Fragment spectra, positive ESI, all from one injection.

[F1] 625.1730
[326.0663,19]; [327.0639,18] (C21H11O4+); [337.0667,32]; [338.0749,34]; [351.0997,20]; [355.0815,20] (C19H15O7+); [356.0790,19]; [368.0911,19]; [409.0914,31]; [457.1202,41] (C16H25O15+); [487.1182,60] (C24H23O11+); [488.1221,60]; [511.1198,51] (C26H23O11+); [541.1393,20]; [589.1907,18]; [607.1623,79] (C28H31O15+ (H2O lost)); [622.0260,46]; [625.1724,100] (C28H33O16+ (precursor))
Identity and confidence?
Composition C28H33O16+; not identified further. A better scan would help confirm this. Elutes at 118 s.

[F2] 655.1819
[147.0639,11] (C6H11O4+); [164.0614,6]; [233.0154,5]; [251.9763,6]; [332.0462,21]; [333.0127,8]; [347.0183,5]; [347.0718,100]; [348.0756,27]; [381.2156,8]; [382.9711,8] (C10H7O16+); [387.1831,8]; [509.1596,5] (C24H29O12+); [510.1379,5]; [518.9358,5]; [557.9681,5]; [580.5540,9]; [624.8983,6]
Best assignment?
Tentative composition C29H35O17+. Likely class: Flavonoids. Elutes at 163 s.

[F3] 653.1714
[85.0251,6]; [97.0264,6]; [103.0361,6]; [145.0465,13]; [163.0491,6]; [215.0397,4] (C5H11O9+); [233.0208,5]; [332.0472,10]; [337.1015,5]; [345.1709,5] (C20H25O5+); [346.0236,6]; [347.0746,100] (C17H15O8+); [348.0774,10]; [349.0780,7]; [491.9616,6]; [505.8955,4]; [508.4310,4]; [546.5632,5]
What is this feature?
Ion C29H33O17+, likely [M+H]+ of C29H32O17; structure open. Elutes at 181 s.

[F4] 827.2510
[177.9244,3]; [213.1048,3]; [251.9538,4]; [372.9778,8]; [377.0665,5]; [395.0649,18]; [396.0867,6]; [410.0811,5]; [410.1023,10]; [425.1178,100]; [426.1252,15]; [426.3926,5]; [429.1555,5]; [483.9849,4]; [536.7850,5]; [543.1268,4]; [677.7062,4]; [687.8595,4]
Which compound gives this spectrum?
Tentatively Nobiletin, COc1ccc(-c2cc(=O)c3c(OC)c(OC)c(OC)c(OC)c3o2)cc1OC or a related isomer (C21H22O8, [2M+Na]+). Likely class: Flavonoids. Another ion of the same compound would help confirm this. Elutes at 315 s.

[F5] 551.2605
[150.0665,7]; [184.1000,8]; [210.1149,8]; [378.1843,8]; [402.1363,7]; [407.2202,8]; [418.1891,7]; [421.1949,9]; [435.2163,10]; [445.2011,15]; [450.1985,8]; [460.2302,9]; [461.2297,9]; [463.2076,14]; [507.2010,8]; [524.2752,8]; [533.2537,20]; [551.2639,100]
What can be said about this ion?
No confident formula. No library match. Elutes at 549 s.

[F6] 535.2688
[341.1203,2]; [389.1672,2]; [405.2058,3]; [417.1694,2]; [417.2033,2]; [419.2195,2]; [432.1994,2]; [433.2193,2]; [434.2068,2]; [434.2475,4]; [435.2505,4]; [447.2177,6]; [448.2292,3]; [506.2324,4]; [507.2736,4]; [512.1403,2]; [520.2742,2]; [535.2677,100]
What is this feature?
Precursor loses CO to 507.2736. No confident formula. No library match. Elutes at 613 s.

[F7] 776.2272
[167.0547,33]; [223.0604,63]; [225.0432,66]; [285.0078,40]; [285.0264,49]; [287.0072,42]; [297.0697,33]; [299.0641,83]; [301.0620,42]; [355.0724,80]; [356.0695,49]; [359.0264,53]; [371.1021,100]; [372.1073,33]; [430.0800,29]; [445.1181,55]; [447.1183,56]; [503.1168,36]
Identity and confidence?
Likely siloxane background ion. A better scan would help confirm this. Elutes at 765 s.

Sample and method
Organism: Citrus sinensis
Mass spectrometer: maXis 4G
Study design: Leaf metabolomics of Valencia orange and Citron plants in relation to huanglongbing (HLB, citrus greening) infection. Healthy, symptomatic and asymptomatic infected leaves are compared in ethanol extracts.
This injection: strain: Valencia orange; material: leaf; extract: ethanol
Study: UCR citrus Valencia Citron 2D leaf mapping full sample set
